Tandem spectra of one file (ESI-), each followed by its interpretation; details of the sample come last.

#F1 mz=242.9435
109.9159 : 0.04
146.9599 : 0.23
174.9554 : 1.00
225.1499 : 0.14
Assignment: Likely inorganic or metal-containing ion. A better scan would help confirm this. The spectrum may be mixed. tR 919 s. Energy setting: 25.

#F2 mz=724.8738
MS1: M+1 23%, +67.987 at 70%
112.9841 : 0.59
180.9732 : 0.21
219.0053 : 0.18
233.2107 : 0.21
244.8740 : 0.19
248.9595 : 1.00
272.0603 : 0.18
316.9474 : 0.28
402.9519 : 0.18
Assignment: Likely salt cluster ion: C11H7O18F6Na8-. tR 919 s. Energy setting: 25.

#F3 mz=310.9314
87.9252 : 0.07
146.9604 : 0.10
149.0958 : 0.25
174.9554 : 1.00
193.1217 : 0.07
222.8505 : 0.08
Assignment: Likely inorganic or metal-containing ion. The spectrum may be mixed. tR 919 s. Energy setting: 25.

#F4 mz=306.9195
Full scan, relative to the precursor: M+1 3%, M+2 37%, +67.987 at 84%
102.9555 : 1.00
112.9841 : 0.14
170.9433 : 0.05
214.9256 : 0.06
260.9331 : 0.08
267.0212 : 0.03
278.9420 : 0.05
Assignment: Likely inorganic or metal-containing ion. tR 920 s. Energy setting: 25.

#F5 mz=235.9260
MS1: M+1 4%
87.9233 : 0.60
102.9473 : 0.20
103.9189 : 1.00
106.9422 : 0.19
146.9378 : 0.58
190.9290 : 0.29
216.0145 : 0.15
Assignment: Likely inorganic or metal-containing ion. tR 921 s. Energy setting: 25.

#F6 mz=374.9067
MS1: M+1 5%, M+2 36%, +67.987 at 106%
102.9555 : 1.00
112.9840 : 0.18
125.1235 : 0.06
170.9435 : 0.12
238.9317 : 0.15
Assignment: Likely salt cluster ion: C5H5O10ClNa5-. tR 921 s. Energy setting: 25.

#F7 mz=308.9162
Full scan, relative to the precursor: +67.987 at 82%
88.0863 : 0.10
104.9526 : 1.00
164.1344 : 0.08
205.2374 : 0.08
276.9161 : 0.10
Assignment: Likely inorganic or metal-containing ion. tR 921 s. Energy setting: 25.

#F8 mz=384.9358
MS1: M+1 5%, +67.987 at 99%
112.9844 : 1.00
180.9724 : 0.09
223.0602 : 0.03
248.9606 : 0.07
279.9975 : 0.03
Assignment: Likely salt cluster ion: C6O6F9Na2-. tR 922 s. Energy setting: 25.

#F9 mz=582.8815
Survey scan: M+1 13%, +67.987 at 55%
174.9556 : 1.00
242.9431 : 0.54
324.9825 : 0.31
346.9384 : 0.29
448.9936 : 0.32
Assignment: Likely inorganic or metal-containing ion. tR 923 s. Energy setting: 25.

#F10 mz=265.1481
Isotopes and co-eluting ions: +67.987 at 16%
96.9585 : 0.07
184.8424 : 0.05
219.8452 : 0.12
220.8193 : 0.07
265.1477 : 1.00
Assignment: Likely inorganic or metal-containing ion. tR 923 s. Energy setting: 25.

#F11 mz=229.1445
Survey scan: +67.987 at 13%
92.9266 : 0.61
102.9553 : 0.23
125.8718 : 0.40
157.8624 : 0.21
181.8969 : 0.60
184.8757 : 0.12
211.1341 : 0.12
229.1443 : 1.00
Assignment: Ion formula probably C12H21O4-. The call may need more than this one scan. Much of the strong signal is not assigned to this ion. tR 923 s. Energy setting: 25.

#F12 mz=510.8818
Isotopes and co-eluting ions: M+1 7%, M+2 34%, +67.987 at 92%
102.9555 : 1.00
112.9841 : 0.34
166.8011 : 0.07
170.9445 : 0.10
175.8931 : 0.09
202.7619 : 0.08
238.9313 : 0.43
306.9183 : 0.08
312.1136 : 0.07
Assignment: Likely inorganic or metal-containing ion. tR 924 s. Energy setting: 25.

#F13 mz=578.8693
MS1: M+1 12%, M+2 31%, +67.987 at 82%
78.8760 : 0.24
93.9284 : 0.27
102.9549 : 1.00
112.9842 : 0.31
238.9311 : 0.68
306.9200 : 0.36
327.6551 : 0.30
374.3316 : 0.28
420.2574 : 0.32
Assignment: Likely inorganic or metal-containing ion. tR 924 s. Energy setting: 25.

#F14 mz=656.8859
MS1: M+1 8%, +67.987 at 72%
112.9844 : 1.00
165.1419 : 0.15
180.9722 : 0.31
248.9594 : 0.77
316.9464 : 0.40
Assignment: Likely inorganic or metal-containing ion. tR 924 s. Energy setting: 25.

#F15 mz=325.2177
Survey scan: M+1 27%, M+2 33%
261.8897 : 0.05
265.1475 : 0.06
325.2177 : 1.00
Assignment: Composition C22H29O2-; not identified further. A better scan would help confirm this. tR 924 s. Energy setting: 25.

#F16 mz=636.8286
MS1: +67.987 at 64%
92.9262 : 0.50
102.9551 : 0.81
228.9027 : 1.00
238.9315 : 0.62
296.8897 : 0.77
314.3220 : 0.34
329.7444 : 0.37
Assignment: Likely inorganic or metal-containing ion. tR 924 s. Energy setting: 25.

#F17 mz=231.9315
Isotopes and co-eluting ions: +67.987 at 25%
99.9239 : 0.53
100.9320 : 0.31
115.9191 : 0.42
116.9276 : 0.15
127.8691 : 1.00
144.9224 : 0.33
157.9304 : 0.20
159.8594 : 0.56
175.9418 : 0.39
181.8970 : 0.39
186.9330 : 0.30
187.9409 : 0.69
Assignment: Likely inorganic or metal-containing ion. tR 924 s. Energy setting: 25.

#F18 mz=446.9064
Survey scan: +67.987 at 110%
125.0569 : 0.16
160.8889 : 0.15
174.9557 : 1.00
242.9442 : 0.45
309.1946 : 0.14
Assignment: Likely inorganic or metal-containing ion. tR 924 s. Energy setting: 25.

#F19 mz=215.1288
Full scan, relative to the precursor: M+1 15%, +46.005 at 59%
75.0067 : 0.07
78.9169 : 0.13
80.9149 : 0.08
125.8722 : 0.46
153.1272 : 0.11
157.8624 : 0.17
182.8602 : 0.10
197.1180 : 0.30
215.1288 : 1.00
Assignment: Ion formula probably C11H19O4-. A better scan would help confirm this. tR 925 s. Energy setting: 25.

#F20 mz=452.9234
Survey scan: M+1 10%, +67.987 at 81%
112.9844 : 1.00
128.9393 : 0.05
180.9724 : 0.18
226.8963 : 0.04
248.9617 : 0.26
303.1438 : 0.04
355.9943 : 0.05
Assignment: Likely inorganic or metal-containing ion. tR 925 s. Energy setting: 25.

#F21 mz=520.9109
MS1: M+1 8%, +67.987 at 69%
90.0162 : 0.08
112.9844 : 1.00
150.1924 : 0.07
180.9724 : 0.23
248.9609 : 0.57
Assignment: Likely inorganic or metal-containing ion. tR 925 s. Energy setting: 25.

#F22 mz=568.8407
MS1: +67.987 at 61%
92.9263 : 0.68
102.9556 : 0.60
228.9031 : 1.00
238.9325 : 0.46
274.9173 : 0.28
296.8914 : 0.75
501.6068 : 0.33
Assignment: Likely inorganic or metal-containing ion. tR 925 s. Energy setting: 25.

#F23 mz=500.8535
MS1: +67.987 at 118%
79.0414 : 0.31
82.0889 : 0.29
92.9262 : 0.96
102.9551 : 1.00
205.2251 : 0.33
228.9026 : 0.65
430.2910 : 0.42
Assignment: Likely inorganic or metal-containing ion. A better scan would help confirm this. tR 926 s. Energy setting: 25.

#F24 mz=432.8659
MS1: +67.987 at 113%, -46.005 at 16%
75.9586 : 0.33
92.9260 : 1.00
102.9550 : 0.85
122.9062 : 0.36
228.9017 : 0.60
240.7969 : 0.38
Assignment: Likely inorganic or metal-containing ion. A better scan would help confirm this. tR 926 s. Energy setting: 25.

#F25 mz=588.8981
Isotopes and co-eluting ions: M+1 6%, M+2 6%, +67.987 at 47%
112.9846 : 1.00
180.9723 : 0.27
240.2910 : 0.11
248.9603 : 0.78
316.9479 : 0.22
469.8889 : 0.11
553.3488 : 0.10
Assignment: Likely inorganic or metal-containing ion. tR 927 s. Energy setting: 25.

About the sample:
Sample origin: Homo sapiens
Acquired on: Thermo Q Exactive Orbitrap
This injection: a blank or control run
Medium: DMEM with 10% fetal bovine serum
Extract: methanol-chloroform lipid extraction
Strain: RCC4
Genotype: control shRNA (shNC)
Material: renal cancer cells
Method: negative ion mode
Data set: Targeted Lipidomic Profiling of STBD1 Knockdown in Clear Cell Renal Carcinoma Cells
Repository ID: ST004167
